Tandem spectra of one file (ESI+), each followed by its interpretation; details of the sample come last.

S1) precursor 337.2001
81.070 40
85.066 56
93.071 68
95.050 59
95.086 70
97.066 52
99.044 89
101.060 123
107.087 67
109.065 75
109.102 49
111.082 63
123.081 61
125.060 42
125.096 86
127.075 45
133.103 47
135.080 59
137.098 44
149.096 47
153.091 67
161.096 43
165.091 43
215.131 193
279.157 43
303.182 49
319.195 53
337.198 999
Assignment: Fragments with one fitting formula: 109.102 C8H13+, 109.065 C7H9O+, 101.060 C5H9O2+, 99.044 C5H7O2+, 95.086 C7H11+, 95.050 C6H7O+, 81.070 C6H9+. No confident formula. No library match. Eluted at 191 s.

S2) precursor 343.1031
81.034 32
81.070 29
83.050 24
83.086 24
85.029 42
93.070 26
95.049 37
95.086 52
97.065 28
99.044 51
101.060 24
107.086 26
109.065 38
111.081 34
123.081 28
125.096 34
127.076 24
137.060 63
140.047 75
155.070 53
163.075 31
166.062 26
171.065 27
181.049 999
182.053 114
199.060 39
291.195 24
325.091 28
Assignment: Likely formula C15H20O10 ([M+H-H2O]+, ion C15H19O9+). A better scan would help confirm this. Eluted at 192 s.
Fragment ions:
85.029 C4H5O2+
95.086 C7H11+
99.044 C5H7O2+
137.060 C8H9O2+
155.070 C8H11O3+
181.049 C9H9O4+
Chance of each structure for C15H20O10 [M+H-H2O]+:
COc1cc(C(=O)OCC2OC(O)C(O)C(O)C2O)cc(OC)c1O, p=0.35
Benzoic acid + 1O, 2MeO, O-Hex, COc1cc(C(=O)OC2OC(CO)C(O)C(O)C2O)cc(OC)c1O, p=0.03
other, p=0.62

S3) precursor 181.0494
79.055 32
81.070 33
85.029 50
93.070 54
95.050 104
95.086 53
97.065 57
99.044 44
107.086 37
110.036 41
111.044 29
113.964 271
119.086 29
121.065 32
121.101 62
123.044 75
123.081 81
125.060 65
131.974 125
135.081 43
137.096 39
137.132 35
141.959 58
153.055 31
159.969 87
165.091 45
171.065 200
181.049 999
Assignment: Ion formula C9H9O4+; adduct and structure open. Eluted at 193 s.

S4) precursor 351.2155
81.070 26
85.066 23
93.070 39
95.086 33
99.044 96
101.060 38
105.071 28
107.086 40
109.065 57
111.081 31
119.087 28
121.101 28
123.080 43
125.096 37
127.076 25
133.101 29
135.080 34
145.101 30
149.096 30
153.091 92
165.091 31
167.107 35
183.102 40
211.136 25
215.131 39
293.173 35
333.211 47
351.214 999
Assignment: Tentative formulas, best first: C20H31O5+ (85% of fragment height). Under C20H31O5+: fragment formulas: 183.102 C10H15O3+, 167.107 C10H15O2+, 165.091 C10H13O2+, 153.091 C9H13O2+, 149.096 C10H13O+, 145.101 C11H13+, 135.080 C9H11O+, 133.101 C10H13+, 127.076 C7H11O2+, 123.080 C8H11O+, 121.101 C9H13+, 111.081 C7H11O+, 109.065 C7H9O+, 107.086 C8H11+, 101.060 C5H9O2+, 99.044 C5H7O2+, 95.086 C7H11+, 93.070 C7H9+, 81.070 C6H9+. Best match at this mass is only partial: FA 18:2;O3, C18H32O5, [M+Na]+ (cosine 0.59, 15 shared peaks). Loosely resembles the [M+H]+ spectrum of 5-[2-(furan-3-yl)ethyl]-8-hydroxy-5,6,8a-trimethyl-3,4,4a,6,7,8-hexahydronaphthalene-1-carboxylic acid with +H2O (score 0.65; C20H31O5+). Eluted at 195 s.

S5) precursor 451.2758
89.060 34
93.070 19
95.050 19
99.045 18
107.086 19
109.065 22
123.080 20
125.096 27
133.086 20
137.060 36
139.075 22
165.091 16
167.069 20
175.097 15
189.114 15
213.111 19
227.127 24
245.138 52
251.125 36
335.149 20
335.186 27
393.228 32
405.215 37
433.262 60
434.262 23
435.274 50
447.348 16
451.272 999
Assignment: Fragments with one fitting formula: 109.065 C7H9O+, 107.086 C8H11+, 99.045 C5H7O2+, 95.050 C6H7O+, 93.070 C7H9+, 89.060 C4H9O2+. Commonly read as 89.060 (polyethylene glycol unit), though other structures fit. No confident formula. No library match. Eluted at 196 s.

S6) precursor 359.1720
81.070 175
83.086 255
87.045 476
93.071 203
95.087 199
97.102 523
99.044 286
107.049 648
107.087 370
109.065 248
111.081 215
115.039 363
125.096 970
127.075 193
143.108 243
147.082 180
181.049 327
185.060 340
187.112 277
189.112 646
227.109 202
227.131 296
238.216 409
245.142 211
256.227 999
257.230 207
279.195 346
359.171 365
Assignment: Losses from the precursor: C5H8O4 to 227.131. Fragments with one fitting formula: 115.039 C5H7O3+, 111.081 C7H11O+, 109.065 C7H9O+, 107.049 C7H7O+, 99.044 C5H7O2+, 97.102 C7H13+, 83.086 C6H11+, 81.070 C6H9+. No confident formula. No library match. Eluted at 196 s.

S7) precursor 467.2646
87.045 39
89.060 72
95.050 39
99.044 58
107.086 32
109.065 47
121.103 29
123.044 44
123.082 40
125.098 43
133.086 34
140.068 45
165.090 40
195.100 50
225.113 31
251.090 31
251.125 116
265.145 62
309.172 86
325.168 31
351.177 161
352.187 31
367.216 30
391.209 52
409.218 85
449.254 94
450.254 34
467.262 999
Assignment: Losses from the precursor: H2O to 449.254. Fragments with one fitting formula: 109.065 C7H9O+, 107.086 C8H11+, 99.044 C5H7O2+, 95.050 C6H7O+, 89.060 C4H9O2+, 87.045 C4H7O2+. Commonly read as 89.060 (polyethylene glycol unit), though other structures fit. No confident formula. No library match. Eluted at 198 s.

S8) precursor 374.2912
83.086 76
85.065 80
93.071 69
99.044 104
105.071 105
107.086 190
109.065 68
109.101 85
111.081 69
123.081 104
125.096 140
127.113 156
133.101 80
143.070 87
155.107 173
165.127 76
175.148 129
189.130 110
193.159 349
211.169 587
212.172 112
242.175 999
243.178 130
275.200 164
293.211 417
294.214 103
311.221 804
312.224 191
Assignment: Tentative composition C20H40NO5+. Eluted at 199 s.
Fragment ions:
83.086 C6H11+
85.065 C5H9O+
99.044 C5H7O2+
107.086 C8H11+
109.065 C7H9O+
109.101 C8H13+
111.081 C7H11O+
123.081 C8H11O+
133.101 C10H13+
143.070 C7H11O3+
155.107 C9H15O2+
165.127 C11H17O+
175.148 C13H19+
193.159 C13H21O+
211.169 C13H23O2+
242.175 C13H24NO3+
275.200 C18H27O2+ (C2H13NO3 lost)
293.211 C18H29O3+ (C2H11NO2 lost)
311.221 C18H31O4+ (C2H9NO lost)

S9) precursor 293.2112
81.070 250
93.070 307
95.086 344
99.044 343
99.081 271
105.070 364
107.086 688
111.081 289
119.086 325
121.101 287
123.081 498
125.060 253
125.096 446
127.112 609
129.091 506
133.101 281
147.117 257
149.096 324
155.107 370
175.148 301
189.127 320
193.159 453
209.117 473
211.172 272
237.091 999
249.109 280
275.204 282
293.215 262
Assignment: Ion formula C18H29O3+; adduct and structure open. Eluted at 200 s.
Fragment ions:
81.070 C6H9+
93.070 C7H9+
95.086 C7H11+
99.044 C5H7O2+
99.081 C6H11O+
105.070 C8H9+
107.086 C8H11+
111.081 C7H11O+
119.086 C9H11+
121.101 C9H13+
123.081 C8H11O+
125.060 C7H9O2+
127.112 C8H15O+
129.091 C7H13O2+
133.101 C10H13+
147.117 C11H15+
149.096 C10H13O+
155.107 C9H15O2+
175.148 C13H19+
189.127 C13H17O+
193.159 C13H21O+
209.117 C12H17O3+ (C6H12 lost)

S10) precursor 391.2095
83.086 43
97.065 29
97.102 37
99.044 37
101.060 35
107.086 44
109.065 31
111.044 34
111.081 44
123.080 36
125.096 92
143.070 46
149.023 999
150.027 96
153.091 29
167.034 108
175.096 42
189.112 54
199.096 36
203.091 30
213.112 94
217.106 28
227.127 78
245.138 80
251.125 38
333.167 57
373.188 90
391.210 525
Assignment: Tentative formulas, best first: C22H31O6+ (81% of fragment height). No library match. Eluted at 200 s.

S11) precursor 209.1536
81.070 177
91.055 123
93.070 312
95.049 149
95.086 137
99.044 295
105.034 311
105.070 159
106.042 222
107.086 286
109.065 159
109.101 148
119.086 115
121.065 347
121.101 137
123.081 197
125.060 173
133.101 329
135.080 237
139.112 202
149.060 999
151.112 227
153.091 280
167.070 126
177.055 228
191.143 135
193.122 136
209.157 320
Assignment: Likely formula C13H20O2 ([M+H]+, ion C13H21O2+). Eluted at 201 s.
Fragment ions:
81.070 C6H9+
91.055 C7H7+
93.070 C7H9+
95.049 C6H7O+
95.086 C7H11+
99.044 C5H7O2+
105.034 C7H5O+
105.070 C8H9+
106.042 C7H6O+•
107.086 C8H11+
109.065 C7H9O+
109.101 C8H13+
119.086 C9H11+ (C4H10O2 lost)
121.065 C8H9O+ (C5H12O lost)
121.101 C9H13+ (C4H8O2 lost)
123.081 C8H11O+ (C5H10O lost)
125.060 C7H9O2+ (C6H12 lost)
133.101 C10H13+ (C3H8O2 lost)
135.080 C9H11O+ (C4H10O lost)
139.112 C9H15O+ (C4H6O lost)
151.112 C10H15O+ (C3H6O lost)
153.091 C9H13O2+ (C4H8 lost)
191.143 C13H19O+ (H2O lost)
193.122 C12H17O2+ (CH4 lost)
Chance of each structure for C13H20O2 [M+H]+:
CC(=O)C=CC12OC1(C)CCCC2(C)C, p=0.09
CC1=CC(=O)CC(C)(C)C1C=CC(C)O, p=0.06
other, p=0.85

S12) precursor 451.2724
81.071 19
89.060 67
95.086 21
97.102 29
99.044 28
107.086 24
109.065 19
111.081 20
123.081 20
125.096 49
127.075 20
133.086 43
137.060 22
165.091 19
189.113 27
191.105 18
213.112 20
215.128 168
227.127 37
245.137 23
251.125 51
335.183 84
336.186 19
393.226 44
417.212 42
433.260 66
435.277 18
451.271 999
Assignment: Fragments with one fitting formula: 111.081 C7H11O+, 109.065 C7H9O+, 107.086 C8H11+, 99.044 C5H7O2+, 97.102 C7H13+, 95.086 C7H11+, 89.060 C4H9O2+, 81.071 C6H9+. Commonly read as 89.060 (polyethylene glycol unit), though other structures fit. No confident formula. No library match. Eluted at 202 s.

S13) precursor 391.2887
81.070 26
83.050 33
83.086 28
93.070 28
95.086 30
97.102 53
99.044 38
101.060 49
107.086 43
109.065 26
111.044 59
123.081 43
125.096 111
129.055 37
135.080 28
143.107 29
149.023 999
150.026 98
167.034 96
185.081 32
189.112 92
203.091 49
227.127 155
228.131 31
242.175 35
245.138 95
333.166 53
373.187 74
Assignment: Fragments with one fitting formula: 111.044 C6H7O2+, 97.102 C7H13+. No confident formula. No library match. Eluted at 202 s.

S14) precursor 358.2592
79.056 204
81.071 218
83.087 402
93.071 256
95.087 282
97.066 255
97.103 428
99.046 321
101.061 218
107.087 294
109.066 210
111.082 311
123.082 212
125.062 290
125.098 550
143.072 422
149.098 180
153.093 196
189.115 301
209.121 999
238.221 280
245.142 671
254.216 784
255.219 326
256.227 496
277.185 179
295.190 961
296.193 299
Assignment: Tentative composition C19H36NO5+. A better scan would help confirm this. Some main peaks are unassigned, so the spectrum may be mixed. Eluted at 202 s.

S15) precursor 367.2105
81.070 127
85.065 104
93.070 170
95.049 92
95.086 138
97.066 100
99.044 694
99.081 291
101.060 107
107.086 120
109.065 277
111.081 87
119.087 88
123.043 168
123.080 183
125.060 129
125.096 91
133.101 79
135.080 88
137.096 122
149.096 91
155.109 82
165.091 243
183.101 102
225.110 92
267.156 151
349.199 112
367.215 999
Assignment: Fragments with one fitting formula: 133.101 C10H13+, 111.081 C7H11O+, 109.065 C7H9O+, 107.086 C8H11+, 101.060 C5H9O2+, 99.081 C6H11O+, 99.044 C5H7O2+, 95.086 C7H11+, 95.049 C6H7O+, 93.070 C7H9+, 85.065 C5H9O+, 81.070 C6H9+. Tentative formulas, best first: C18H32NaO6+ (91% of fragment height). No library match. Eluted at 203 s.

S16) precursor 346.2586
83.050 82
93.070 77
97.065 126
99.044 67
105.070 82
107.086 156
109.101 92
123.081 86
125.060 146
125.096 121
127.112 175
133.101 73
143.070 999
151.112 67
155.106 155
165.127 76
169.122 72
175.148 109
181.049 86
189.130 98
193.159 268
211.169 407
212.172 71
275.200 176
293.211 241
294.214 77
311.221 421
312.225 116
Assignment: Likely formula C18H32O5 ([M+NH4]+, ion C18H36NO5+). Eluted at 204 s.
Fragment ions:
83.050 C5H7O+
93.070 C7H9+
97.065 C6H9O+
99.044 C5H7O2+
105.070 C8H9+
107.086 C8H11+
109.101 C8H13+
123.081 C8H11O+
125.060 C7H9O2+
127.112 C8H15O+
133.101 C10H13+
143.070 C7H11O3+
151.112 C10H15O+
155.106 C9H15O2+
165.127 C11H17O+
169.122 C10H17O2+
175.148 C13H19+
211.169 C13H23O2+
275.200 C18H27O2+ (H9NO3 lost)
293.211 C18H29O3+ (2 H2O + NH3 lost)
311.221 C18H31O4+ (H2O + NH3 lost)

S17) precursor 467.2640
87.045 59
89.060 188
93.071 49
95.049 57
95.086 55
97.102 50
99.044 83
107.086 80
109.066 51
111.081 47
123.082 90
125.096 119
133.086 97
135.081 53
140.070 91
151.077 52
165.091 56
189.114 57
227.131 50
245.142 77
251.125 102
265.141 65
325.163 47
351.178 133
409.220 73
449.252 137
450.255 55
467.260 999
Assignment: Fragments with one fitting formula: 135.081 C9H11O+, 111.081 C7H11O+, 107.086 C8H11+, 99.044 C5H7O2+, 97.102 C7H13+, 95.086 C7H11+, 95.049 C6H7O+, 93.071 C7H9+, 89.060 C4H9O2+, 87.045 C4H7O2+. Commonly read as 89.060 (polyethylene glycol unit), though other structures fit. No confident formula. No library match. Eluted at 204 s.

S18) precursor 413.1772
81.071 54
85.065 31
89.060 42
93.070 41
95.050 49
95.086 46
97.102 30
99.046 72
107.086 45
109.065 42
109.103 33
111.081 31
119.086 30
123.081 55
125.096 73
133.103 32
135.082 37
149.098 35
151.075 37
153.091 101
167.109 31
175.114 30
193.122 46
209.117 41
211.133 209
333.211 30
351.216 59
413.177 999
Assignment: Losses from the precursor: HPO3 to 333.211. Fragments with one fitting formula: 119.086 C9H11+, 111.081 C7H11O+, 109.065 C7H9O+, 107.086 C8H11+, 97.102 C7H13+, 95.086 C7H11+, 95.050 C6H7O+, 93.070 C7H9+, 89.060 C4H9O2+, 85.065 C5H9O+. Commonly read as 89.060 (polyethylene glycol unit), though other structures fit. No confident formula. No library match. Eluted at 206 s.

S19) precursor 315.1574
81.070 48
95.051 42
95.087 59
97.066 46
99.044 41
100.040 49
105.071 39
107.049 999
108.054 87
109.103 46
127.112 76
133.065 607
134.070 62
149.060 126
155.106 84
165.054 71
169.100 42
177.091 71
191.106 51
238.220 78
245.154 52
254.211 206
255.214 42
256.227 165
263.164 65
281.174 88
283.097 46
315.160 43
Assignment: [M+H]+ of C19H22O4; best candidate, uncertain: Platyphyllonol, O=C(CCc1ccc(O)cc1)CC(O)CCc1ccc(O)cc1. Eluted at 207 s.
Fragment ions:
81.070 C6H9+
99.044 C5H7O2+
107.049 C7H7O+
127.112 C8H15O+
133.065 C9H9O+
149.060 C9H9O2+
155.106 C9H15O2+
165.054 C9H9O3+
177.091 C11H13O2+
191.106 C12H15O2+
245.154 C16H21O2+ (C3H2O2 lost)
315.160 C19H23O4+ (precursor)
Chance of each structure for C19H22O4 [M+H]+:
Platyphyllonol, O=C(CCc1ccc(O)cc1)CC(O)CCc1ccc(O)cc1, p=0.53
other, p=0.47

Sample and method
Listed for the study as a whole: Homo sapiens, environmental samples
MS platform: Orbitrap (Q-Exactive)
Study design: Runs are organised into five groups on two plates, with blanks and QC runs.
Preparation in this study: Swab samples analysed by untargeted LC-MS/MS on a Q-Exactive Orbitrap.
Material: swab
